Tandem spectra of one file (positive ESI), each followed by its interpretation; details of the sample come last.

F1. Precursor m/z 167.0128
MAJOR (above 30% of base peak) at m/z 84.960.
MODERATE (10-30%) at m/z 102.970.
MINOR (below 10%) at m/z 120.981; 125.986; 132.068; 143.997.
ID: Likely inorganic or metal-containing ion. Retention time: 1.7 min.

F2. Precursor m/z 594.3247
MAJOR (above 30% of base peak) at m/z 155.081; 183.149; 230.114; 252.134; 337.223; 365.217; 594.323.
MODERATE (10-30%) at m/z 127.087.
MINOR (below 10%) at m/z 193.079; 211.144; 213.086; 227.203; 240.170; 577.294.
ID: [M+H]+ of C27H43N7O8; a weak lead is CCC(C)C(NC(=O)C1CCCN1C(=O)CNC(=O)C1CCCN1)C(=O)N1CCCC1C(=O)NC(CC(N)=O)C(=O)O or something close to it. Retention time: 1.9 min.
Candidates for C27H43N7O8 [M+H]+, with the chance of each: CCC(C)C(NC(=O)C1CCCN1C(=O)CNC(=O)C1CCCN1)C(=O)N1CCCC1C(=O)NC(CC(N)=O)C(=O)O, p=0.70 | CC(C)CC(NC(=O)C1CCCN1C(=O)CNC(=O)C1CCCN1)C(=O)N1CCCC1C(=O)NC(CC(N)=O)C(=O)O (in silico), p=0.04 | other, p=0.26
Fragment ions: 127.087: C6H11N2O+ | 155.081: C7H11N2O2+ | 183.149: C10H19N2O+ | 211.144: C11H19N2O2+ | 213.086: C9H13N2O4+ | 240.170: C12H22N3O2+ | 252.134: C12H18N3O3+ | 594.323: precursor

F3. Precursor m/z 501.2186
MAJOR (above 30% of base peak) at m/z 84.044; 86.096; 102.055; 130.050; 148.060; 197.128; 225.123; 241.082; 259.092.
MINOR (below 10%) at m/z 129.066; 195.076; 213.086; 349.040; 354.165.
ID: C21H33N4O10+; most likely C21H32N4O10 as [M+H]+. No structure assigned. Retention time: 1.9 min.
Candidates for C21H32N4O10 [M+H]+, with the chance of each: CC(C)CC(NC(=O)C1CCC(=O)N1)C(=O)NC(CCC(=O)O)C(=O)NC(CCC(=O)O)C(=O)O (in silico), p=0.13 | CCC(C)C(NC(=O)C1CCC(=O)N1)C(=O)NC(CCC(=O)O)C(=O)NC(CCC(=O)O)C(=O)O (in silico), p=0.05 | other, p=0.82
Fragment ions: 84.044: C4H6NO+ | 86.096: C5H12N+ | 102.055: C4H8NO2+ | 129.066: C5H9N2O2+ | 130.050: C5H8NO3+ | 148.060: C5H10NO4+ | 195.076: C9H11N2O3+ | 197.128: C10H17N2O2+ | 225.123: C11H17N2O3+ | 241.082: C10H13N2O5+ | 259.092: C10H15N2O6+ | 354.165: C16H24N3O6+

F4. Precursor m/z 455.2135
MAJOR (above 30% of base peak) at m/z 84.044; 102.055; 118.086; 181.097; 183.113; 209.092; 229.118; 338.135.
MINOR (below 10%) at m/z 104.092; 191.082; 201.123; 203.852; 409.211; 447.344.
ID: C20H31N4O8+; most likely C20H30N4O8 as [M+H]+. No structure assigned. Likely class: Polypeptides. Retention time: 1.9 min.
Candidates for C20H32N4O9 [M+H-H2O]+, with the chance of each: CC(C)C(NC(=O)C(CCC(=O)O)NC(=O)C1CCCN1C(=O)C(N)CCC(=O)O)C(=O)O (in silico), p=0.10 | other, p=0.90
Fragment ions: 84.044: C4H6NO+ | 102.055: C4H8NO2+ | 118.086: C5H12NO2+ | 181.097: C9H13N2O2+ | 183.113: C9H15N2O2+ | 191.082: C10H11N2O2+ | 209.092: C10H13N2O3+ | 229.118: C10H17N2O4+ | 338.135: C15H20N3O6+

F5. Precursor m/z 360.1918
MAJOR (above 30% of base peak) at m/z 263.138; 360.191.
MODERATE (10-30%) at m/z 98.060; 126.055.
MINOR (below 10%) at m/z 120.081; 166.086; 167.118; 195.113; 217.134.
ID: [M+H]+ of C19H25N3O4; a weak lead is Pro-Pro-Phe, O=C(O)C(Cc1ccccc1)NC(=O)C1CCCN1C(=O)C1CCCN1 or something close to it. Likely class: Polypeptides. Retention time: 2.1 min.
Candidates for C19H25N3O4 [M+H]+, with the chance of each: Pro-Pro-Phe, O=C(O)C(Cc1ccccc1)NC(=O)C1CCCN1C(=O)C1CCCN1, p=0.56 | Pro-Phe-Pro, O=C(NC(Cc1ccccc1)C(=O)N1CCCC1C(=O)O)C1CCCN1, p=0.09 | other, p=0.35
Fragment ions: 98.060: C5H8NO+ | 126.055: C6H8NO2+ | 166.086: C9H12NO2+ | 195.113: C10H15N2O2+ | 263.138: C14H19N2O3+ loss of C5H7NO | 360.191: precursor

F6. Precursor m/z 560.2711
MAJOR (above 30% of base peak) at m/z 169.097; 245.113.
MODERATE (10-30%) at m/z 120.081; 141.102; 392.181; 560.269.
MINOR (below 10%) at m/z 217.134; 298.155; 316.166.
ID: [M+H]+ of C27H37N5O8; probably CC(N)C(=O)N1CCCC1C(=O)NC(Cc1ccccc1)C(=O)N1CCCC1C(=O)NC(CCC(=O)O)C(=O)O or a near isomer. Likely class: Polypeptides. Retention time: 2.1 min.
Candidates for C27H37N5O8 [M+H]+, with the chance of each: CC(N)C(=O)N1CCCC1C(=O)NC(Cc1ccccc1)C(=O)N1CCCC1C(=O)NC(CCC(=O)O)C(=O)O, p=0.77 | other, p=0.23
Fragment ions: 120.081: C8H10N+ | 141.102: C7H13N2O+ | 169.097: C8H13N2O2+ | 217.134: C13H17N2O+ | 245.113: C10H17N2O5+ | 316.166: C17H22N3O3+ | 392.181: C19H26N3O6+ | 560.269: precursor

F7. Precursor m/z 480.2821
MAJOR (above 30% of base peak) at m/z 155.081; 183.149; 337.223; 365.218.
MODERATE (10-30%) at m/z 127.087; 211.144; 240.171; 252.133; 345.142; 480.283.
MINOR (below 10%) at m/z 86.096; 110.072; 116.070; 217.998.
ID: [M+H]+ of C23H37N5O6; a weak lead is CCC(C)C(NC(=O)C1CCCN1C(=O)CNC(=O)C1CCCN1)C(=O)N1CCCC1C(=O)O or something close to it. Likely class: Polypeptides. Retention time: 2.1 min.
Candidates for C23H37N5O6 [M+H]+, with the chance of each: CCC(C)C(NC(=O)C1CCCN1C(=O)CNC(=O)C1CCCN1)C(=O)N1CCCC1C(=O)O, p=0.57 | CC(C)CC(NC(=O)C1CCCN1C(=O)CNC(=O)C1CCCN1)C(=O)N1CCCC1C(=O)O (in silico), p=0.03 | other, p=0.40
Fragment ions: 86.096: C5H12N+ | 116.070: C5H10NO2+ | 127.087: C6H11N2O+ | 155.081: C7H11N2O2+ | 183.149: C10H19N2O+ | 211.144: C11H19N2O2+ | 240.171: C12H22N3O2+ | 252.133: C12H18N3O3+ | 337.223: C17H29N4O3+ | 365.218: C18H29N4O4+ | 480.283: precursor

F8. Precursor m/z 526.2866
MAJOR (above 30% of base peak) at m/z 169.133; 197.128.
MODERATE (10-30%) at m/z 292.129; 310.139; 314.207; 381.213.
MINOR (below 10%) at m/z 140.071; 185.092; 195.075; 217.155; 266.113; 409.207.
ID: C24H40N5O8+; most likely C24H39N5O8 as [M+H]+. No structure assigned. Retention time: 2.2 min.
Candidates for C24H39N5O8 [M+H]+, with the chance of each: CC(C)C(NC(=O)C(NC(=O)C1CCCN1C(=O)C(NC(=O)C1CCC(=O)N1)C(C)O)C(C)C)C(=O)O (in silico), p=0.15 | other, p=0.85
Fragment ions: 169.133: C9H17N2O+ | 197.128: C10H17N2O2+ | 266.113: C12H16N3O4+ | 292.129: C14H18N3O4+ | 310.139: C14H20N3O5+ | 314.207: C15H28N3O4+ | 381.213: C18H29N4O5+ | 409.207: C19H29N4O6+

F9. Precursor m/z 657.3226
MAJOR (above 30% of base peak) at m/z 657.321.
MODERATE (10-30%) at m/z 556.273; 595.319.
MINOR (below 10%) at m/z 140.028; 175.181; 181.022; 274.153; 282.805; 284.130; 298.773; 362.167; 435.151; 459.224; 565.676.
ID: C30H46N6NaO9+; most likely C30H46N6O9 as [M+Na]+. No structure assigned. Likely class: Polypeptides. Retention time: 2.2 min.
Fragment ions: 175.181: C9H23N2O+ | 181.022: C5H6N2NaO4+ | 284.130: C20H16N2+• | 595.319: C29H44N6NaO6+ loss of CH2O3 | 657.321: precursor

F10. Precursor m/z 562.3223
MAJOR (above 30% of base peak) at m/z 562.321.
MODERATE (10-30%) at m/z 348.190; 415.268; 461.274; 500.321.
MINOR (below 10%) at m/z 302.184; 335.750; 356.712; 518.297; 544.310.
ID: [M+Na]+ of C26H45N5O7; a weak lead is CCC(C)C(N)C(=O)N1CCCC1C(=O)N1CCCC1C(=O)NC(CC(C)C)C(=O)NC(C(=O)O)C(C)O or something close to it. Likely class: Polypeptides. A better scan would help confirm this. Retention time: 2.2 min.
Candidates for C26H45N5O7 [M+Na]+, with the chance of each: CCC(C)C(N)C(=O)N1CCCC1C(=O)N1CCCC1C(=O)NC(CC(C)C)C(=O)NC(C(=O)O)C(C)O, p=0.21 | CCC(C)C(N)C(=O)N1CCCC1C(=O)N1CCCC1C(=O)NC(C(=O)NC(C(=O)O)C(C)O)C(C)CC (in silico), p=0.04 | CC(C)CC(N)C(=O)N1CCCC1C(=O)N1CCCC1C(=O)NC(CC(C)C)C(=O)NC(C(=O)O)C(C)O (in silico), p=0.03 | CCC(C)C(NC(=O)C1CCCN1C(=O)C1CCCN1C(=O)C(N)CC(C)C)C(=O)NC(C(=O)O)C(C)O (in silico), p=0.03 | other, p=0.69
Fragment ions: 302.184: C15H25N3NaO2+ | 500.321: C25H43N5NaO4+ loss of CH2O3 | 544.310: C26H43N5NaO6+ loss of H2O | 562.321: precursor

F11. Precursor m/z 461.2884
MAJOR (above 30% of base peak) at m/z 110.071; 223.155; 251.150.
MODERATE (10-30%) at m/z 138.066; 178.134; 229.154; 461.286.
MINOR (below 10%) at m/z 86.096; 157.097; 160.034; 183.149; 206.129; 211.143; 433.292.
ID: By mass alone: 138.066 C6H8N3O+, 110.071 C5H8N3+. Commonly read as 110.071 (histidine immonium), though other structures fit. No confident formula. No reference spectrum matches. Retention time: 2.2 min.

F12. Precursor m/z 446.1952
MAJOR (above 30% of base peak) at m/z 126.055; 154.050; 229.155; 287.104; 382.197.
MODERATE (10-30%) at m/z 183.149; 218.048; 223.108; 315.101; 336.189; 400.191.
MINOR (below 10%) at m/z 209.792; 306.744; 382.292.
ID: Neutral losses: CH2O2 to 400.191. Candidate ion formulas, none certain: C19H32N3O7S+ (score 0.64, explains 85%). If right, neutral C19H31N3O7S, [M+H]+. Assuming C19H32N3O7S+: fragments: 400.191 C18H30N3O5S+, 382.197 C18H28N3O6+, 315.101 C13H19N2O5S+, 229.155 C11H21N2O3+, 223.108 C11H15N2O3+, 218.048 C8H12NO4S+, 183.149 C10H19N2O+, 154.050 C7H8NO3+, 126.055 C6H8NO2+. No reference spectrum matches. Retention time: 2.3 min.

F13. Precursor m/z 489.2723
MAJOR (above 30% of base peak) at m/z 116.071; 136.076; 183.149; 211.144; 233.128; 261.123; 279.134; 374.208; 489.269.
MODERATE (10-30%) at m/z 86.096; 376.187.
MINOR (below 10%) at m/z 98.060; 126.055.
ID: [M+H]+ of C25H36N4O6; a weak lead is CC(C)CC(N)C(=O)N1CCCC1C(=O)NC(Cc1ccc(O)cc1)C(=O)N1CCCC1C(=O)O or something close to it. Likely class: Polypeptides. Retention time: 2.3 min.
Fragment ions: 86.096: C5H12N+ | 98.060: C5H8NO+ | 116.071: C5H10NO2+ | 126.055: C6H8NO2+ | 136.076: C8H10NO+ | 183.149: C10H19N2O+ | 211.144: C11H19N2O2+ | 233.128: C13H17N2O2+ | 261.123: C14H17N2O3+ | 279.134: C14H19N2O4+ | 374.208: C20H28N3O4+ | 376.187: C19H26N3O5+ | 489.269: precursor

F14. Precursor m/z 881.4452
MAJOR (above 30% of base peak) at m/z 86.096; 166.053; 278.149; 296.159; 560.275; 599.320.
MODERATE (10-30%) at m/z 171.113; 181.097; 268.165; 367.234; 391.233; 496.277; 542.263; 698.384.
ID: By mass alone: 86.096 C5H12N+. Commonly read as 86.096 (leucine or isoleucine immonium), though other structures fit. No confident formula. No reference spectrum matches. Retention time: 2.4 min.

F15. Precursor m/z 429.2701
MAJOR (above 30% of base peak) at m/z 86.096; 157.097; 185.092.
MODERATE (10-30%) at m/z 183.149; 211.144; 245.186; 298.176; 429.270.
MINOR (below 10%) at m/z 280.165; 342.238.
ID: By mass alone: 157.097 C7H13N2O2+, 86.096 C5H12N+. Commonly read as 86.096 (leucine or isoleucine immonium), though other structures fit. Candidate ion formulas, none certain: C20H37N4O6+ (score 0.30, explains 87%). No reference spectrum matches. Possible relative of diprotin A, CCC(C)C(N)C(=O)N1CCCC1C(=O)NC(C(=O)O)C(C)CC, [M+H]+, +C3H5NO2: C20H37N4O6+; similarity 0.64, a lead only. Retention time: 2.4 min.

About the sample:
Source: Pseudomonas
MS platform: Q Exactive
Study design: Bioactivity-guided fractionation of a crude Pseudomonas extract. The extract was separated by solid-phase extraction steps and numbered fractions, which were analysed by LC-MS/MS.
Dataset: Fractions Pseudomonas
Keywords: Bioactivity guided fractionation
